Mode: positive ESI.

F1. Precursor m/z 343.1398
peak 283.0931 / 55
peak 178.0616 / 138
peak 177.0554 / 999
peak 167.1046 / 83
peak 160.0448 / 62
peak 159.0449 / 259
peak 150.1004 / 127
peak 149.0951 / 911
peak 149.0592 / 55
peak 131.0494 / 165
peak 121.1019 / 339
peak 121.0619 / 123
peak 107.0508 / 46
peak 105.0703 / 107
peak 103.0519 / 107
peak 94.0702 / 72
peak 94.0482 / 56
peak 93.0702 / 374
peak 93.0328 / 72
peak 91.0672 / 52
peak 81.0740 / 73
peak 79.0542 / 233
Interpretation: Ion formula probably C16H23O8+. A better scan would help confirm this. Confidence 0.69. Eluted at 7.3 min.
Peaks: 79.0542: C6H7+; 93.0328: C6H5O+; 93.0702: C7H9+; 105.0703: C8H9+; 107.0508: C7H7O+; 121.1019: C9H13+; 131.0494: C9H7O+; 149.0592: C9H9O2+; 149.0951: C10H13O+; 159.0449: C10H7O2+; 167.1046: C10H15O2+; 177.0554: C10H9O3+

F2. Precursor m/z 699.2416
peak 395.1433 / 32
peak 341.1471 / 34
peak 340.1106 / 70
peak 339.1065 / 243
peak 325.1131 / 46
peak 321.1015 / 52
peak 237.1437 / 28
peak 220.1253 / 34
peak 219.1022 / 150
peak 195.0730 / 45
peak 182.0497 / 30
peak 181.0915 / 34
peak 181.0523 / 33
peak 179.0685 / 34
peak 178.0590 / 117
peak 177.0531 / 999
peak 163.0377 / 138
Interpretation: Ion formula probably C32H43O17+. Confidence 0.57. Eluted at 8.2 min.
Peaks: 163.0377: C9H7O3+; 177.0531: C10H9O3+; 219.1022: C13H15O3+; 321.1015: C9H21O12+; 325.1131: C12H21O10+; 339.1065: C16H19O8+

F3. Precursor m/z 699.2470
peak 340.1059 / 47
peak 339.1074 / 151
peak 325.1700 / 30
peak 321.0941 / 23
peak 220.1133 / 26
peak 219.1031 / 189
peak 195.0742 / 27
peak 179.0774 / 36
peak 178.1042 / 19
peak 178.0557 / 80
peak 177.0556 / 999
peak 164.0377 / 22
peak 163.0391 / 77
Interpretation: Ion formula probably C32H43O17+. Confidence 0.57. Eluted at 8.2 min.
Peaks: 163.0391: C9H7O3+; 177.0556: C10H9O3+; 219.1031: C13H15O3+; 339.1074: C16H19O8+

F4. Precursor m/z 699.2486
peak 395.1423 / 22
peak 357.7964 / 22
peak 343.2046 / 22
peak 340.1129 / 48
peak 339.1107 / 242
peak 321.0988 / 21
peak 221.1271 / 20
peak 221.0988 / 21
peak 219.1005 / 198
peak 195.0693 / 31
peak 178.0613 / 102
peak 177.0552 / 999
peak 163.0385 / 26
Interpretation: Ion formula probably C32H43O17+. Confidence 0.57. Eluted at 8.2 min.
Peaks: 177.0552: C10H9O3+; 219.1005: C13H15O3+; 339.1107: C16H19O8+

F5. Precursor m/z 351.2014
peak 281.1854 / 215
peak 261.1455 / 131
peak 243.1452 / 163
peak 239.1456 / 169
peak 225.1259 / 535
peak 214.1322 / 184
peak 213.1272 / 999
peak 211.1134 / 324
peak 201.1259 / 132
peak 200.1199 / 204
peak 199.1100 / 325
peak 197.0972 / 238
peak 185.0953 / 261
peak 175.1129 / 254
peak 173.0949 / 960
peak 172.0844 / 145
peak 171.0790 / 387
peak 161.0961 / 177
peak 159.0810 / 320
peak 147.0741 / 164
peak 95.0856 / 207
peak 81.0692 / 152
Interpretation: Ion formula probably C16H31O8+. Another ion of the same compound would help confirm this. Much of the strong signal is not assigned to this ion. Eluted at 8.2 min.

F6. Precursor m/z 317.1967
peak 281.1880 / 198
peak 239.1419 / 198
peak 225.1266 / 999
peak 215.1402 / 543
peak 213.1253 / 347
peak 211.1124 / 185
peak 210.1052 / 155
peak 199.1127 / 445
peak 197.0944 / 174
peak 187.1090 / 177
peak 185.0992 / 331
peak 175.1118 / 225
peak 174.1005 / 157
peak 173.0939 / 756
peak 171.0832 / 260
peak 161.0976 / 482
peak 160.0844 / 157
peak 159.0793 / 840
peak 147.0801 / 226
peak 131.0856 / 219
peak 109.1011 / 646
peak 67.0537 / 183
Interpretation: Reads as calcium adduct ion (CaC13H31N3O3+). Confidence 0.56. Eluted at 9.1 min.

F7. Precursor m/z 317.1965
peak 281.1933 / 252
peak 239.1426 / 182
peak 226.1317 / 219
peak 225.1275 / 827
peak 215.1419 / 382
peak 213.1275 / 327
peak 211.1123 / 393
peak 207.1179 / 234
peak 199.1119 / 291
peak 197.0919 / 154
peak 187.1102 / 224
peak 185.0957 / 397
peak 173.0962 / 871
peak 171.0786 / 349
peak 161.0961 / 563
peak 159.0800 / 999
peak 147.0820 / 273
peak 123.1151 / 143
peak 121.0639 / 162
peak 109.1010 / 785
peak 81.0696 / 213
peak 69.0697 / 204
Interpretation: Reads as calcium adduct ion (CaC13H31N3O3+). Confidence 0.56. Eluted at 9.1 min.

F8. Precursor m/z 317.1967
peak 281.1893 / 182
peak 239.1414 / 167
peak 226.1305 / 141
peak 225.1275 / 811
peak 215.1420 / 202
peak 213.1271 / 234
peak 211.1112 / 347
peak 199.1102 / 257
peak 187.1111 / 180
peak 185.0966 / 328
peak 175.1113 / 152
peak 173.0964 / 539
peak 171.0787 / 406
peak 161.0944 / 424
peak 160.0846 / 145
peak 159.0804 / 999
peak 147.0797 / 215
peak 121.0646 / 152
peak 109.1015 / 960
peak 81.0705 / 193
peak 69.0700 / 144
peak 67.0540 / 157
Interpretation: Reads as calcium adduct ion (CaC13H31N3O3+). Confidence 0.56. Eluted at 9.1 min.

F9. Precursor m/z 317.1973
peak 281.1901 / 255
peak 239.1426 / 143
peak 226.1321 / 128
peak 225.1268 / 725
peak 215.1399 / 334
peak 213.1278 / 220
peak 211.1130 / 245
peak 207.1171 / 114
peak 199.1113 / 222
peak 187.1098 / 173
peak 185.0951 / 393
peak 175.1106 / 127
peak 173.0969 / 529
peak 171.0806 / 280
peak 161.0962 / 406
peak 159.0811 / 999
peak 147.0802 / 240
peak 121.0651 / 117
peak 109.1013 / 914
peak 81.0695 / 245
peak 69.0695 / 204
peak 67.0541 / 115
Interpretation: Reads as calcium adduct ion (CaC13H31N3O3+). Confidence 0.56. Eluted at 9.2 min.

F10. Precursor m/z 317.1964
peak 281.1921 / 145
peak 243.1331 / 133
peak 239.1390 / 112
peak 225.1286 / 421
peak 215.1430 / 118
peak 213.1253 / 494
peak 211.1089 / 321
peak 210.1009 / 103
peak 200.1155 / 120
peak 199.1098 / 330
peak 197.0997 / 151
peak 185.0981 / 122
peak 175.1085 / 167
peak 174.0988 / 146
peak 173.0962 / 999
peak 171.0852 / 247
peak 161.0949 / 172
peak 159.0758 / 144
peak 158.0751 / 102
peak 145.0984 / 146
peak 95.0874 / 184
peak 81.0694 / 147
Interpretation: Reads as calcium adduct ion (CaC15H33O4+). Confidence 0.57. Eluted at 9.4 min.

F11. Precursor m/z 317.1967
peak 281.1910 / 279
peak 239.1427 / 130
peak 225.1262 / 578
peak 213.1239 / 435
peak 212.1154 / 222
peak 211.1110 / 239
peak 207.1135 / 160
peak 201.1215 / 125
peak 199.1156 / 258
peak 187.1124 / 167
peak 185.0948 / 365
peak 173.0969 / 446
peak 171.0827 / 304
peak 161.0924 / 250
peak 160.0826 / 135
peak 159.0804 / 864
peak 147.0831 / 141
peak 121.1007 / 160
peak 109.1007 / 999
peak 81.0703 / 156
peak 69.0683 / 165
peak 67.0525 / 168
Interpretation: Reads as calcium adduct ion (CaC13H31N3O3+). Confidence 0.56. Eluted at 9.9 min.

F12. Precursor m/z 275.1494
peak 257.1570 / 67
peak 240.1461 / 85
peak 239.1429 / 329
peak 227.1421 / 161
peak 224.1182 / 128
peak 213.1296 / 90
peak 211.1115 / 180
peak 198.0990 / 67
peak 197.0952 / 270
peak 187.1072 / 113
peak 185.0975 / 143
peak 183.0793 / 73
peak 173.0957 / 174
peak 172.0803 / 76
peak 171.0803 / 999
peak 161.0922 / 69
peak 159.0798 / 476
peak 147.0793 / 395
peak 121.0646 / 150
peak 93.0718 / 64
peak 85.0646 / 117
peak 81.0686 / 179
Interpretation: Reads as calcium adduct ion (CaC11H27N2OS+). Confidence 0.55. Eluted at 9.9 min.

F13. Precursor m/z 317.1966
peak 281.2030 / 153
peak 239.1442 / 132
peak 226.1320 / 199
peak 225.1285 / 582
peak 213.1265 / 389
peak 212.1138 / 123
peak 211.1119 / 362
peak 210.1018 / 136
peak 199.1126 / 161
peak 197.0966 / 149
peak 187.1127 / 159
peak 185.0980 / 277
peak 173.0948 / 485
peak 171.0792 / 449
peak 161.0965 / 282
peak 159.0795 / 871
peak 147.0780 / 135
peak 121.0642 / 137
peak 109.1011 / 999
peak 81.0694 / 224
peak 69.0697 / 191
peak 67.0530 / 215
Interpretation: Reads as calcium adduct ion (CaC13H31N3O3+). Confidence 0.56. Eluted at 9.9 min.

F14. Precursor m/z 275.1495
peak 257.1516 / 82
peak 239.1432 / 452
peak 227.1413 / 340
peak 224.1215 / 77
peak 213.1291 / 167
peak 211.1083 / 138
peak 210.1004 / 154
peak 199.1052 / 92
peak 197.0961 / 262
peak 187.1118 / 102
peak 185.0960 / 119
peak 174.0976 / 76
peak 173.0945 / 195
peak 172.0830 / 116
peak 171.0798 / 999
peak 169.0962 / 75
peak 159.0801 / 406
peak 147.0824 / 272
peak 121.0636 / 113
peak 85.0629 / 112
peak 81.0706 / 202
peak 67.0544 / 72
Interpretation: Reads as calcium adduct ion (CaC11H27N2OS+). Confidence 0.55. Eluted at 9.9 min.

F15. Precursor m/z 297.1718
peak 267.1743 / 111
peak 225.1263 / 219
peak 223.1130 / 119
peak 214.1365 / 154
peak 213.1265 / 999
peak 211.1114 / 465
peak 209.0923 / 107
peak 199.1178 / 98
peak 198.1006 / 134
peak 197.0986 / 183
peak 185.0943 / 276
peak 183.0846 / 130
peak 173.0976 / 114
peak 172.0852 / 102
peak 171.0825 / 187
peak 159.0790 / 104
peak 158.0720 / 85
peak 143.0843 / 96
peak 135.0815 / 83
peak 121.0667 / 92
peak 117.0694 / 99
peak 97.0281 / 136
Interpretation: Reads as calcium adduct ion (CaC13H27N3O2+). Confidence 0.58. Eluted at 10.2 min.

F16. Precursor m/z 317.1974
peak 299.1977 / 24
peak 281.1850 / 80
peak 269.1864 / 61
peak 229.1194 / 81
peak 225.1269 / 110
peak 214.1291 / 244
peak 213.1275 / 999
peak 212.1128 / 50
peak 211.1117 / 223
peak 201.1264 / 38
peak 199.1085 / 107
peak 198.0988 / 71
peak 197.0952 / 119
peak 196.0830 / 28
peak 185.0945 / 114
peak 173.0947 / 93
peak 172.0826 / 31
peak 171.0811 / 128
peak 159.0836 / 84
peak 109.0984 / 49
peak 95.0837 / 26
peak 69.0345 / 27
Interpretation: Ion formula probably C22H25N2+. A better scan would help confirm this. Much of the strong signal is not assigned to this ion. Eluted at 10.2 min.

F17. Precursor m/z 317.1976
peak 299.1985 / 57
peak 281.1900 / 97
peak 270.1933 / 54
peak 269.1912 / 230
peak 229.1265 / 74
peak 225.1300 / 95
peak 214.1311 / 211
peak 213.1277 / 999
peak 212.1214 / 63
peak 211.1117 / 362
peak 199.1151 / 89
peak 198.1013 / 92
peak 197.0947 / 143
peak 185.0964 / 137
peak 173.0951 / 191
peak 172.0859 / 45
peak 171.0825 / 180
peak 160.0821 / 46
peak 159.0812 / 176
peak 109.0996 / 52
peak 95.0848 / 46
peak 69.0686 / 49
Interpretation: Ion formula probably C22H25N2+. A better scan would help confirm this. Much of the strong signal is not assigned to this ion. Eluted at 10.2 min.

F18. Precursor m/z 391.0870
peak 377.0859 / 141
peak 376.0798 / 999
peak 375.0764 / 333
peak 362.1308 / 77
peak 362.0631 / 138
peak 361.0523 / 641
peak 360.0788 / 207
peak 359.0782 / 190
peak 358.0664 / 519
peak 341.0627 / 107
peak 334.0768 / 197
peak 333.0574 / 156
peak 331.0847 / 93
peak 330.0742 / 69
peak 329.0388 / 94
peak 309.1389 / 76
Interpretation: Reads as metal adduct ion. Confidence 0.60. Eluted at 10.2 min.

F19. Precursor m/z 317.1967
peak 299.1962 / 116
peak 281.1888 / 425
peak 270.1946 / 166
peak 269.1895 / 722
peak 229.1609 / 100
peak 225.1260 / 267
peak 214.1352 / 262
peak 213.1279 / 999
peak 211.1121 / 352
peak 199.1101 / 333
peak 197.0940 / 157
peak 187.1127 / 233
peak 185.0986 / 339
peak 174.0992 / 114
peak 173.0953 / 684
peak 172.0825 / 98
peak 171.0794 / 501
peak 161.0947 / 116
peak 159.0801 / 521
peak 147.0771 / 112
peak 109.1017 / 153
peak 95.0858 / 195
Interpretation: Reads as calcium adduct ion (CaC14H30N4Na+). Confidence 0.55. Eluted at 10.2 min.

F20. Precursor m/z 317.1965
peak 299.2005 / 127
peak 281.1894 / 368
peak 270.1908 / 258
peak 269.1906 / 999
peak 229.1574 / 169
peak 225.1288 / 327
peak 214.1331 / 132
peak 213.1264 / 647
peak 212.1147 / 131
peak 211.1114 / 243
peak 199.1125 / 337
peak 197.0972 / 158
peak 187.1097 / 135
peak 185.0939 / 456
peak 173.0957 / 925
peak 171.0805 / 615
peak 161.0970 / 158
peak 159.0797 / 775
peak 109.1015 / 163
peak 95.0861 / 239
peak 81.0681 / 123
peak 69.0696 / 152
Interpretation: Reads as calcium adduct ion (CaC14H30N4Na+). Confidence 0.55. Eluted at 10.2 min.

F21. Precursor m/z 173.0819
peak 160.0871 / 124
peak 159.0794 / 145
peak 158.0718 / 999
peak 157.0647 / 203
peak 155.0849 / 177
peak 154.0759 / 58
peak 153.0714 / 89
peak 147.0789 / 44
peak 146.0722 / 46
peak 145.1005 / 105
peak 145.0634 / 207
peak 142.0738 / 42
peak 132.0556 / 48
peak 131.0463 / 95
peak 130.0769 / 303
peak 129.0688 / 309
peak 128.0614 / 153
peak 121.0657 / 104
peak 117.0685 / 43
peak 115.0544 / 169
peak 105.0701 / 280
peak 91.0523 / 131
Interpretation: Ion formula probably C9H9N4+. This spectrum alone may not be enough to confirm it. Eluted at 11.9 min.

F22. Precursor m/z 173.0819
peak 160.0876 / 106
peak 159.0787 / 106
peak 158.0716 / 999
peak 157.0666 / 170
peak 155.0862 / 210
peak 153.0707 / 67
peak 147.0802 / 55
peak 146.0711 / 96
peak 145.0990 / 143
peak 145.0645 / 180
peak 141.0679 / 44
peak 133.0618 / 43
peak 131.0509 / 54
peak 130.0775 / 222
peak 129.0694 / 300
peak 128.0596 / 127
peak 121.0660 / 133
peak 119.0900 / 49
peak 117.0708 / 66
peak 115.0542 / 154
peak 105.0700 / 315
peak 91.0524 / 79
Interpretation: Ion formula probably C9H9N4+. This spectrum alone may not be enough to confirm it. Eluted at 11.9 min.

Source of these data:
Organism: Eremophila retropila
Instrument: micrOTOF-Q II
Phylogenetic clade: h
Material: leaf extract
Setting: eremean
Title: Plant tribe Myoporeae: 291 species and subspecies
